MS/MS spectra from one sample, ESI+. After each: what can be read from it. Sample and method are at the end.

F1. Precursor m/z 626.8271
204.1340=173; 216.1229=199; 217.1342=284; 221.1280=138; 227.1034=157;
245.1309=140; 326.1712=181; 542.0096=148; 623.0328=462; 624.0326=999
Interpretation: Unassigned. Observed at 250 s.

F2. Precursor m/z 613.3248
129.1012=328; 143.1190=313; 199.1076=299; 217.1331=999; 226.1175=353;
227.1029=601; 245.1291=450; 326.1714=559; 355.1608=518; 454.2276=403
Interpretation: No annotation. Observed at 251 s.

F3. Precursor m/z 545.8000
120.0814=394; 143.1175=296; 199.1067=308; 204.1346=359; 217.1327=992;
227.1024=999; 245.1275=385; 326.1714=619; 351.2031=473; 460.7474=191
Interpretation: Fragments with one fitting formula: 143.1175 C7H15N2O+. Observed at 252 s.

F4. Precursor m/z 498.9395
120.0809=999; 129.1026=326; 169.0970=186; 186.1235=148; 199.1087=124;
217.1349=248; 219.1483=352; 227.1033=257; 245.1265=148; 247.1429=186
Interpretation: Fragments with one fitting formula: 169.0970 C8H13N2O2+, 129.1026 C6H13N2O+, 120.0809 C8H10N+. Possible markers: 120.0809 (phenylalanine immonium). Observed at 255 s.

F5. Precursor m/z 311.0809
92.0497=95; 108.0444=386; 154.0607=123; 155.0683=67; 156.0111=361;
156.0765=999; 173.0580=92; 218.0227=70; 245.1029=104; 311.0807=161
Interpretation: Likely Sulfadimethoxine, COc1cc(NS(=O)(=O)c2ccc(N)cc2)nc(OC)n1 (C12H14N4O4S, [M+H]+). Likely class: Benzene and substituted derivatives. Confidence 0.79. Observed at 260 s.
Assigned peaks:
  92.0497: C6H6N+ from *c1ccc(N)cc1
  108.0444: C6H6NO+
  154.0607: C6H8N3O2+ from *Nc1cc(OC)nc(OC)n1
  156.0111: C6H6NO2S+ from *S(=O)(=O)c1ccc(N)cc1
  156.0765: C6H10N3O2+ from *Nc1cc(OC)nc(OC)n1
  218.0227: C6H8N3O4S+ from *S(=O)(=O)Nc1cc(OC)nc(OC)n1
  245.1029: C12H13N4O2+ (loss of H2O2S)
  311.0807: C12H15N4O4S+ precursor
Chance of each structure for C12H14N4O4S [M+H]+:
  Sulfadimethoxine, COc1cc(NS(=O)(=O)c2ccc(N)cc2)nc(OC)n1, p=0.79
  sulphamoprine, COc1cc(OC)nc(NS(=O)(=O)c2ccc(N)cc2)n1, p=0.09
  Sulfadoxine, COc1ncnc(NS(=O)(=O)c2ccc(N)cc2)c1OC, p=0.05
  something else, p=0.07

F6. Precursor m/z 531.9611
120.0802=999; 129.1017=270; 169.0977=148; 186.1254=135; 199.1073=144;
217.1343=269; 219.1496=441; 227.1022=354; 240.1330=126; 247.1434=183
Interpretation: Fragments with one fitting formula: 129.1017 C6H13N2O+, 120.0802 C8H10N+. Possible markers: 120.0802 (phenylalanine immonium). Observed at 262 s.

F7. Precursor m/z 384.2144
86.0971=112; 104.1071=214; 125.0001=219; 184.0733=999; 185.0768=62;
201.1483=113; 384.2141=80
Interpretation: Tentatively the lipid LPC 8:0 (C16H34NO7P, [M+H]+). Confidence 0.61. Observed at 267 s.
Assigned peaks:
  86.0971: C5H12N+
  104.1071: C5H14NO+
  125.0001: C2H6O4P+
  184.0733: C5H15NO4P+
  201.1483: C11H21O3+ (loss of C5H14NO4P)
  384.2141: C16H35NO7P+ precursor

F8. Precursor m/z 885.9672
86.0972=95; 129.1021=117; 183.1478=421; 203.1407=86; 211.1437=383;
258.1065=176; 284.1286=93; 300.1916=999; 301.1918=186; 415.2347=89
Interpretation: Fragments with one fitting formula: 129.1021 C6H13N2O+. Observed at 267 s.

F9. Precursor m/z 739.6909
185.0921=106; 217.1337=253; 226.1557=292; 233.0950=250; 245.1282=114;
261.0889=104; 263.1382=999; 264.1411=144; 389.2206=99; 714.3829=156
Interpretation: Tentative formulas, best first: C45H91N2O5+ (49% of fragment height). Observed at 267 s.

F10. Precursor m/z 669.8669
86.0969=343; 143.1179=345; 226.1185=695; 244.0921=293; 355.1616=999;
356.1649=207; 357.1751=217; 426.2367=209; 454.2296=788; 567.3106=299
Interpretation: Fragments with one fitting formula: 143.1179 C7H15N2O+. Observed at 270 s.

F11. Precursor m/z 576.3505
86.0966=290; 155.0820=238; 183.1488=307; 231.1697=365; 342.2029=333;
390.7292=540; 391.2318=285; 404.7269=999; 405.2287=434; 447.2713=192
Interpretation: Ion formula probably C28H46N7O6+. This spectrum alone may not be enough to confirm it. Confidence 0.65. Observed at 272 s.
Assigned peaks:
  86.0966: C5H12N+
  155.0820: C7H11N2O2+
  183.1488: C10H19N2O+
  231.1697: C11H23N2O3+
  391.2318: C18H29N7O3+•
  447.2713: C22H35N6O4+ (loss of C6H11NO2)

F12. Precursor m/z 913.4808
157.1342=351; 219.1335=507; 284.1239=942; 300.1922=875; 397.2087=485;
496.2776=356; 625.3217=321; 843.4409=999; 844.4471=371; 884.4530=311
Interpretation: Unassigned. Observed at 273 s.

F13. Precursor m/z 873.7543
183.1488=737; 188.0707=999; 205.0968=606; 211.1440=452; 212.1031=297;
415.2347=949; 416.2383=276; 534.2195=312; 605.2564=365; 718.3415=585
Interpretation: No annotation. Observed at 278 s.

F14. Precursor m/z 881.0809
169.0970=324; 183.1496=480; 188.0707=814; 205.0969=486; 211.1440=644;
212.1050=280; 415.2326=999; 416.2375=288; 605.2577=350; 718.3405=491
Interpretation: Fragments with one fitting formula: 169.0970 C8H13N2O2+. Observed at 279 s.

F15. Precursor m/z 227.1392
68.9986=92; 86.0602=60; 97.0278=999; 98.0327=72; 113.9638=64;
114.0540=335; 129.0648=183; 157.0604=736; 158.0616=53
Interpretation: [M+H]+ of C11H18N2O3; best candidate, uncertain: pentobarbital, CCCC(C)C1(CC)C(=O)NC(=O)NC1=O. Likely class: Azolidines. Confidence 0.58. Observed at 283 s.
Assigned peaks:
  86.0602: C4H8NO+ (loss of C7H11NO2)
  97.0278: C5H5O2+ (loss of C6H14N2O)
  114.0540: C5H8NO2+ (loss of C6H11NO)
  129.0648: C5H9N2O2+ (loss of C6H10O)
  157.0604: C6H9N2O3+ (loss of C5H10)
Chance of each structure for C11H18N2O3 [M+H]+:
  pentobarbital, CCCC(C)C1(CC)C(=O)NC(=O)NC1=O, p=0.58
  5-ethyl-5-pentan-3-yl-1,3-diazinane-2,4,6-trione, CCC(CC)C1(CC)C(=O)NC(=O)NC1=O, p=0.06
  Amobarbital, CCC1(CCC(C)C)C(=O)N=C(O)NC1=O, p=0.06
  5-ethyl-1-pentan-2-yl-1,3-diazinane-2,4,6-trione, CCCC(C)N1C(=O)NC(=O)C(CC)C1=O, p=0.05
  something else, p=0.25

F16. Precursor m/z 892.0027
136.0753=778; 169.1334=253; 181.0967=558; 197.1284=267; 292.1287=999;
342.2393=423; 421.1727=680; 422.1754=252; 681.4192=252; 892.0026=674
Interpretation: Fragments with one fitting formula: 169.1334 C9H17N2O+, 136.0753 C8H10NO+. Possible markers: 136.0753 (tyrosine immonium). Observed at 286 s.

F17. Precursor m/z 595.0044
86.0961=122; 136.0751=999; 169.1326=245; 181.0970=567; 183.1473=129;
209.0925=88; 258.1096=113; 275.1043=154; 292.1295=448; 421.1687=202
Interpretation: Fragments with one fitting formula: 136.0751 C8H10NO+, 86.0961 C5H12N+. Possible markers: 136.0751 (tyrosine immonium). Observed at 287 s.

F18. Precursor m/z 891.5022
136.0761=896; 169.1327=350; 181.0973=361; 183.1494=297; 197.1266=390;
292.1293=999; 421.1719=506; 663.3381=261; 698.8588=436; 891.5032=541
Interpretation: Unassigned. Observed at 288 s.

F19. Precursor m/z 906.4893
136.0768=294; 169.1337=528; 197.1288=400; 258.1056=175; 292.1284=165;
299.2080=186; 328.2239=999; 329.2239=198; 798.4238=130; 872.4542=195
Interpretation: Fragments with one fitting formula: 169.1337 C9H17N2O+. Observed at 288 s.

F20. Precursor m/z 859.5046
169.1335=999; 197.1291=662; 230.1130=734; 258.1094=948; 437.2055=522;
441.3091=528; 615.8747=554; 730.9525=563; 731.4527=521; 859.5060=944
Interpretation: Fragments with one fitting formula: 169.1335 C9H17N2O+. Observed at 290 s.

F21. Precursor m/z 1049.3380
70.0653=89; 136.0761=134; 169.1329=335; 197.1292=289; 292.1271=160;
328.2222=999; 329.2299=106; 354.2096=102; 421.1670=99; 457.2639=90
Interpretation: Fragments with one fitting formula: 169.1329 C9H17N2O+, 70.0653 C4H8N+. Observed at 290 s.

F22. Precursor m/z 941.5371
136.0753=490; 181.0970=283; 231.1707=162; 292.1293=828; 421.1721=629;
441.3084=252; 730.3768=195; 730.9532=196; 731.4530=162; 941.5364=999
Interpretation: Fragments with one fitting formula: 136.0753 C8H10NO+. Possible markers: 136.0753 (tyrosine immonium). Observed at 291 s.

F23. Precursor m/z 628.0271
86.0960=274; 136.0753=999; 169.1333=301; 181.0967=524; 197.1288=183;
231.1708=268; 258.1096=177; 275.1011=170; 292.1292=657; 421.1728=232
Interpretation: Fragments with one fitting formula: 169.1333 C9H17N2O+, 136.0753 C8H10NO+, 86.0960 C5H12N+. Possible markers: 136.0753 (tyrosine immonium), 86.0960 (leucine or isoleucine immonium). Observed at 293 s.

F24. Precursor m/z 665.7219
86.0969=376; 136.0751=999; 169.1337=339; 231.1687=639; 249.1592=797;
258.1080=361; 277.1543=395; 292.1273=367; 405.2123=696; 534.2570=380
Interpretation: Fragments with one fitting formula: 169.1337 C9H17N2O+, 136.0751 C8H10NO+. Possible markers: 136.0751 (tyrosine immonium). Observed at 296 s.

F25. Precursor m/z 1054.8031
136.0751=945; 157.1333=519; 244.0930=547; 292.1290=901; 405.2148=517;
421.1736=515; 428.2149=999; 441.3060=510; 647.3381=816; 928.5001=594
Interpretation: Fragments with one fitting formula: 157.1333 C8H17N2O+, 136.0751 C8H10NO+. Possible markers: 136.0751 (tyrosine immonium). Observed at 303 s.

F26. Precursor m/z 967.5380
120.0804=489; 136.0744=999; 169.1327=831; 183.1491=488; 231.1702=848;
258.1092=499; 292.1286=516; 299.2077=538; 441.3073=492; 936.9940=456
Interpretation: Fragments with one fitting formula: 120.0804 C8H10N+. Possible markers: 120.0804 (phenylalanine immonium). Observed at 303 s.

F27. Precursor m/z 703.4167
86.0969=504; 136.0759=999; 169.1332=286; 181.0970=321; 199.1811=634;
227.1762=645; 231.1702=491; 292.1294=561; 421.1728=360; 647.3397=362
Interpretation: Fragments with one fitting formula: 169.1332 C9H17N2O+, 136.0759 C8H10NO+. Possible markers: 136.0759 (tyrosine immonium). Observed at 304 s.

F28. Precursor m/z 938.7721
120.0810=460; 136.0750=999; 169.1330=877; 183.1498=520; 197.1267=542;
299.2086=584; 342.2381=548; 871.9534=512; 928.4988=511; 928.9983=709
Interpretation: Fragments with one fitting formula: 169.1330 C9H17N2O+, 120.0810 C8H10N+. Possible markers: 120.0810 (phenylalanine immonium). Observed at 306 s.

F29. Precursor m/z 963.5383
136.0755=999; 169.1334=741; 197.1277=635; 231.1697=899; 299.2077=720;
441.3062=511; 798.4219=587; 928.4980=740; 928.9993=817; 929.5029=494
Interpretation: Neutral losses: H2O + NH3 to 928.4980. Fragments with one fitting formula: 169.1334 C9H17N2O+, 136.0755 C8H10NO+. Possible markers: 136.0755 (tyrosine immonium). Observed at 309 s.

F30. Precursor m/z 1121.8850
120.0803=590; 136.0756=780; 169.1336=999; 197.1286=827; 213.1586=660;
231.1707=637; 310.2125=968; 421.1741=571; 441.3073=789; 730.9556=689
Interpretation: Fragments with one fitting formula: 169.1336 C9H17N2O+, 136.0756 C8H10NO+, 120.0803 C8H10N+. Possible markers: 136.0756 (tyrosine immonium), 120.0803 (phenylalanine immonium). Observed at 313 s.

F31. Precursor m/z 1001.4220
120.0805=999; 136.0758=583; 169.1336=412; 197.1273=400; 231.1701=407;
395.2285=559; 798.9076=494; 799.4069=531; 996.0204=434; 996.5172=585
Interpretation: Fragments with one fitting formula: 169.1336 C9H17N2O+, 136.0758 C8H10NO+, 120.0805 C8H10N+. Possible markers: 136.0758 (tyrosine immonium), 120.0805 (phenylalanine immonium). Observed at 314 s.

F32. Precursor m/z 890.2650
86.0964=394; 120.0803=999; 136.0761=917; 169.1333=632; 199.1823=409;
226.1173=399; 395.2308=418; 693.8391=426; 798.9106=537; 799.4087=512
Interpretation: Fragments with one fitting formula: 169.1333 C9H17N2O+, 136.0761 C8H10NO+, 120.0803 C8H10N+, 86.0964 C5H12N+. Possible markers: 136.0761 (tyrosine immonium), 120.0803 (phenylalanine immonium), 86.0964 (leucine or isoleucine immonium). Observed at 315 s.

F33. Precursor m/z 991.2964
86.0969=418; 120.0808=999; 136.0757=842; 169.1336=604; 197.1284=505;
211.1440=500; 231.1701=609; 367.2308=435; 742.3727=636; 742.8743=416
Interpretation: Fragments with one fitting formula: 169.1336 C9H17N2O+, 136.0757 C8H10NO+, 120.0808 C8H10N+, 86.0969 C5H12N+. Possible markers: 136.0757 (tyrosine immonium), 120.0808 (phenylalanine immonium), 86.0969 (leucine or isoleucine immonium). Observed at 316 s.

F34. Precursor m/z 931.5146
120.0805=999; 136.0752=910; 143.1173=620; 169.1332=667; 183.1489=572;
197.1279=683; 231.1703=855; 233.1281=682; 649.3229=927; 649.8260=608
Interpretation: Fragments with one fitting formula: 169.1332 C9H17N2O+, 143.1173 C7H15N2O+, 136.0752 C8H10NO+, 120.0805 C8H10N+. Possible markers: 136.0752 (tyrosine immonium), 120.0805 (phenylalanine immonium). Observed at 319 s.

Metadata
Source given for the study: food metagenome
Acquired on: maXis
This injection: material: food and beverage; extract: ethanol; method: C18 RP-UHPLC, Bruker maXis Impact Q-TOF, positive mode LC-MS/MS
Dataset: Global Foodomics dataset 3500
MassIVE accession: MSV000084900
